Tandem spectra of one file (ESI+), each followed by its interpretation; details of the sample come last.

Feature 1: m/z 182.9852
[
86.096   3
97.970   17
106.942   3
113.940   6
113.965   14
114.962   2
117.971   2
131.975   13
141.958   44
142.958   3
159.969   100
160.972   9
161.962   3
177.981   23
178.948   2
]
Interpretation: Reads as inorganic or metal-containing ion. tR 59 s.

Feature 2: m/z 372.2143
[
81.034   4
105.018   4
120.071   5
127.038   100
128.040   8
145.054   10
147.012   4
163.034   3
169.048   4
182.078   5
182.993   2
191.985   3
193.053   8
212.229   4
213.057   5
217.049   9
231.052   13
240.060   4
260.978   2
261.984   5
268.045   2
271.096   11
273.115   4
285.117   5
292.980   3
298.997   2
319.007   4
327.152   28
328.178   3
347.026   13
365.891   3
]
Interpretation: Ion formula probably C22H30NO4+. This scan alone may not settle the call. tR 62 s.
Fragment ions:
  127.038: C6H7O3+
  217.049: C12H9O4+ (C10H21N lost)
  271.096: C16H15O4+ (C6H15N lost)

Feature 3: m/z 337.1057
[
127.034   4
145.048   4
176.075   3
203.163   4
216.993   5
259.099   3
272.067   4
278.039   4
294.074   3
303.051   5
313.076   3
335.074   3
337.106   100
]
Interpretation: Ion formula C18H18NaO5+; adduct and structure open. This ion alone may not settle the call. tR 63 s.

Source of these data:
Organism: Citrus sinensis
MS platform: maXis 4G
Preparation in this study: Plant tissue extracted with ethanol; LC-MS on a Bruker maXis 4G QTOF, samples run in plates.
Hlb disease rating: 3.5
Genotype: rootstock: Swingle
Strain: Hamlin
Material: Budwood
Health: Sick
Data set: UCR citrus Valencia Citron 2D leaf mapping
